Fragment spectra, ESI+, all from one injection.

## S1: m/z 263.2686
104.9921 ... 12
132.1382 ... 100 [C7H18NO+]
245.1165 ... 4
245.1532 ... 6
245.2262 ... 3
Assignment: Tentative composition C14H35N2O2+. (p = 0.74). Retention time: 883 s.

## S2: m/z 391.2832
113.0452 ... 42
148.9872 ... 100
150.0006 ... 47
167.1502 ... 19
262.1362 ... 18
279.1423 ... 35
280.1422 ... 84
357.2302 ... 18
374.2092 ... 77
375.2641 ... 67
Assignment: Tentative composition C24H39O4+. A better scan would help confirm this. Some main peaks are unassigned, so the spectrum may be mixed. Retention time: 887 s.

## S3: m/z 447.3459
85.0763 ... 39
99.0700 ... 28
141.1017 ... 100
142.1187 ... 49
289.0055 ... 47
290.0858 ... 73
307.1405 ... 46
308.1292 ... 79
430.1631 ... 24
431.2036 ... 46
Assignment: Tentative composition C28H47O4+. A better scan would help confirm this. Some main peaks are unassigned, so the spectrum may be mixed. Retention time: 903 s.

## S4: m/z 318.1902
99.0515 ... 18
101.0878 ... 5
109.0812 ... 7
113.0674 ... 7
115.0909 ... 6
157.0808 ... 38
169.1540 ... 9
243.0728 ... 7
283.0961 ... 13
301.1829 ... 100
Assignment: Composition C15H28NO6+; not identified further. A better scan would help confirm this. Some main peaks are unassigned, so the spectrum may be mixed. Retention time: 905 s.

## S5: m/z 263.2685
104.9921 ... 9
132.1382 ... 100 [C7H18NO+]
245.1530 ... 5
Assignment: Tentative composition C14H35N2O2+. (p = 0.74). Retention time: 919 s.

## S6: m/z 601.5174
95.0852 ... 45 [C7H11+]
97.1008 ... 14 [C7H13+]
109.1009 ... 31 [C8H13+]
121.1010 ... 24 [C9H13+]
123.1166 ... 21 [C9H15+]
135.1167 ... 24 [C10H15+]
149.1324 ... 14 [C11H17+]
263.2366 ... 17 [C18H31O+]
265.2523 ... 22 [C18H33O+]
601.5179 ... 100 [C39H69O4+ precursor]
Assignment: Likely formula C39H70O5 ([M+H-H2O]+, ion C39H69O4+). (p = 0.84). Retention time: 921 s.

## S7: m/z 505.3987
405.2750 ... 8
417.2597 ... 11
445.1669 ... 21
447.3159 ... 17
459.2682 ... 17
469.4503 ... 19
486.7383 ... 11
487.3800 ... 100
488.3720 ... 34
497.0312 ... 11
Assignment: Tentative composition C30H53N2O4+. Retention time: 927 s.

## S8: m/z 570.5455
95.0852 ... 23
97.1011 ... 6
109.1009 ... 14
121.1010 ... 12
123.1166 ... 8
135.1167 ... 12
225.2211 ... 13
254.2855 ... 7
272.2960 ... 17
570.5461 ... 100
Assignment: By mass alone: 135.1167 C10H15+, 123.1166 C9H15+, 121.1010 C9H13+, 109.1009 C8H13+, 97.1011 C7H13+, 95.0852 C7H11+. Retention time: 928 s.

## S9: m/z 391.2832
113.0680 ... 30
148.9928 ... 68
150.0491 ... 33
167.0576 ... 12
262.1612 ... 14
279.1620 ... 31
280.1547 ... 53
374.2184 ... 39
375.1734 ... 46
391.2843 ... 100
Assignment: Tentative composition C24H39O4+. Some main peaks are unassigned, so the spectrum may be mixed. Retention time: 936 s.

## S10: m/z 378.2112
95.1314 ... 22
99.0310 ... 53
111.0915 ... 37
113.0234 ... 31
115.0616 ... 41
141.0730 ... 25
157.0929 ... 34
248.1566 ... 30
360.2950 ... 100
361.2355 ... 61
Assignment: By mass alone: 113.0234 C5H5O3+, 111.0915 C6H11N2+. Retention time: 942 s.

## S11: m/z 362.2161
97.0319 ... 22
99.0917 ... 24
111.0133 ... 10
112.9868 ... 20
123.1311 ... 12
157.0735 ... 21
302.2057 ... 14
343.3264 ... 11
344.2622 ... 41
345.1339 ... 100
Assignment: Composition C17H32NO7+; not identified further. A better scan would help confirm this. Retention time: 944 s.

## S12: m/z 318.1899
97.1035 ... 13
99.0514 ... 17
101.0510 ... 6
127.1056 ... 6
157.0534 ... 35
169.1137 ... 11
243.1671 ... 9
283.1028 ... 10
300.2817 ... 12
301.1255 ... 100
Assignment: Composition C15H28NO6+; not identified further. A better scan would help confirm this. Some main peaks are unassigned, so the spectrum may be mixed. Retention time: 945 s.

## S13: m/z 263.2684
104.9921 ... 10
132.1381 ... 100 [C7H18NO+]
245.1529 ... 6
245.2259 ... 3
Assignment: Tentative composition C14H35N2O2+. (p = 0.74). Retention time: 946 s.

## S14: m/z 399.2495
98.9838 ... 14 [H4O4P+]
101.0957 ... 17 [C6H13O+]
123.0415 ... 6
124.9996 ... 6 [C2H6O4P+]
143.0101 ... 26 [C2H8O5P+]
199.0726 ... 100 [C6H16O5P+]
213.0543 ... 6
267.1197 ... 10
299.1613 ... 15 [C12H28O6P+]
381.3153 ... 8
Assignment: Likely Tri(butoxyethyl)phosphate, CCCCOCCOP(=O)(OCCOCCCC)OCCOCCCC (C18H39O7P, [M+H]+). Class: Organic phosphoric acids and derivatives. (p = 0.89). Retention time: 948 s.
Ranked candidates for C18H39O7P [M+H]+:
- 89% Tri(butoxyethyl)phosphate, CCCCOCCOP(=O)(OCCOCCCC)OCCOCCCC
- 11% none of these

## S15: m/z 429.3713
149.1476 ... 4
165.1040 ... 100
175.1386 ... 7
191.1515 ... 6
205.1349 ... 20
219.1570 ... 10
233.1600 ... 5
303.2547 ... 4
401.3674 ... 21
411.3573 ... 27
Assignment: Composition C29H49O2+; not identified further. A better scan would help confirm this. Some main peaks are unassigned, so the spectrum may be mixed. Retention time: 955 s.

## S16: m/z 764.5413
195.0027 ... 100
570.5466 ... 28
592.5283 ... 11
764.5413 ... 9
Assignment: Tentative composition C40H79NO10P+. A better scan would help confirm this. Retention time: 959 s.

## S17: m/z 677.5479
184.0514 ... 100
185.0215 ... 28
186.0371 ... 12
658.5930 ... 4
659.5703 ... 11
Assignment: Tentative composition C37H76N2O6P+. What was isolated is the M+2 isotope of that ion. (p = 0.63). Retention time: 961 s.

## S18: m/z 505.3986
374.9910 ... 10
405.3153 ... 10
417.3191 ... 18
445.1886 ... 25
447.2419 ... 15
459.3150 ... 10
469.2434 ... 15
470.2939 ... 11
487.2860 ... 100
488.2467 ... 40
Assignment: Tentative composition C30H53N2O4+. A better scan would help confirm this. Retention time: 967 s.

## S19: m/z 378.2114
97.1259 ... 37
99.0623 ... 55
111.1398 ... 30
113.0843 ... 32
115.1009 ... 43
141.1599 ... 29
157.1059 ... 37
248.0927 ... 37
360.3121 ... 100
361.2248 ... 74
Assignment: Tentative composition C17H32NO8+. A better scan would help confirm this. Retention time: 975 s.

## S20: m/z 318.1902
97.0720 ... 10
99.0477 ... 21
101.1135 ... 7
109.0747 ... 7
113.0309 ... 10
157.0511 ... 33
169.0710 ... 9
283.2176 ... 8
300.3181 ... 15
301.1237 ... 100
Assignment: Composition C15H28NO6+; not identified further. A better scan would help confirm this. Some main peaks are unassigned, so the spectrum may be mixed. Retention time: 976 s.

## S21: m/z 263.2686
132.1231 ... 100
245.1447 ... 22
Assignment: Tentative composition C14H35N2O2+. A better scan would help confirm this. Some main peaks are unassigned, so the spectrum may be mixed. Retention time: 980 s.

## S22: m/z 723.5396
146.9818 ... 12 [C2H5NaO4P+]
540.4750 ... 100
541.4767 ... 4
664.4676 ... 40 [C36H68NNaO6P+ (C3H9N lost)]
723.5418 ... 4 [C39H77N2NaO6P+ precursor]
Assignment: A weak lead: SM 34:2;O2, C39H77N2O6P, [M+Na]+. (p = 0.54). Retention time: 981 s.

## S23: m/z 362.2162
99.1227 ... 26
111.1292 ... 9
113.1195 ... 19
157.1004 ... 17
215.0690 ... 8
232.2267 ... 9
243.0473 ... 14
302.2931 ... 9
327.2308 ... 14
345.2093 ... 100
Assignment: Composition C17H32NO7+; not identified further. A better scan would help confirm this. Retention time: 983 s.

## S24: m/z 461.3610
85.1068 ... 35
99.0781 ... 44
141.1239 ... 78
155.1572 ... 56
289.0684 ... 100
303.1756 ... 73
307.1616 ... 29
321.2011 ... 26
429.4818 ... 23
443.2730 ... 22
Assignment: Tentative composition C29H49O4+. A better scan would help confirm this. Some main peaks are unassigned, so the spectrum may be mixed. Retention time: 990 s.

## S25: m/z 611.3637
443.1768 ... 14 [C28H28O3P+]
499.2394 ... 100 [C32H36O3P+]
555.3022 ... 25 [C36H44O3P+ (C4H8 lost)]
Assignment: Tentative composition C40H52O3P+. Class: Benzene and substituted derivatives. (p = 0.66). Retention time: 993 s.
Ranked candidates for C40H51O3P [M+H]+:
- 10% CC(C)(C)c1ccc(OP(Oc2ccc(-c3ccccc3)cc2)Oc2ccc(C(C)(C)C)cc2C(C)(C)C)c(C(C)(C)C)c1 (in silico)
- 90% none of these

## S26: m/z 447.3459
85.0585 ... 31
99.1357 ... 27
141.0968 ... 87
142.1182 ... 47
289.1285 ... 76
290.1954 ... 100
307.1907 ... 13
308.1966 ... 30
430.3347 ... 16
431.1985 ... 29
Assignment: Tentative composition C28H47O4+. A better scan would help confirm this. Some main peaks are unassigned, so the spectrum may be mixed. Retention time: 999 s.

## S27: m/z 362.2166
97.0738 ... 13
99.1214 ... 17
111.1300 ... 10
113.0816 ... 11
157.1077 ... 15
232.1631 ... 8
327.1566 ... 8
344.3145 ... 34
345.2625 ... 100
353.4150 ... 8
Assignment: Composition C17H32NO7+; not identified further. A better scan would help confirm this. Retention time: 1006 s.

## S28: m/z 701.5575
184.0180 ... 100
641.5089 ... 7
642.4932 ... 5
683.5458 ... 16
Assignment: Tentative composition C39H78N2O6P+. A better scan would help confirm this. Retention time: 1012 s.

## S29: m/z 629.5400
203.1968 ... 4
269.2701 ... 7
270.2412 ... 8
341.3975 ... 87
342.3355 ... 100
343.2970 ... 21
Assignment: Tentative composition C41H71O4+. What was isolated is the M+2 isotope of that ion. Retention time: 1022 s.

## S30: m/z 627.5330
91.0538 ... 18 [C7H7+]
93.0695 ... 11 [C7H9+]
95.0852 ... 30 [C7H11+]
105.0696 ... 15 [C8H9+]
109.1009 ... 18 [C8H13+]
119.0853 ... 24 [C9H11+]
133.1010 ... 18 [C10H13+]
203.1792 ... 20 [C15H23+]
341.3047 ... 100 [C21H41O3+]
627.5339 ... 40 [C41H71O4+ precursor]
Assignment: Tentative composition C41H71O4+. Retention time: 1023 s.

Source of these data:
Organism: Homo sapiens
Instrument: LTQ Velos ETD
Material: blood plasma
Clinical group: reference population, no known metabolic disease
Method: LC-MS/MS lipidomics positive mode
Title: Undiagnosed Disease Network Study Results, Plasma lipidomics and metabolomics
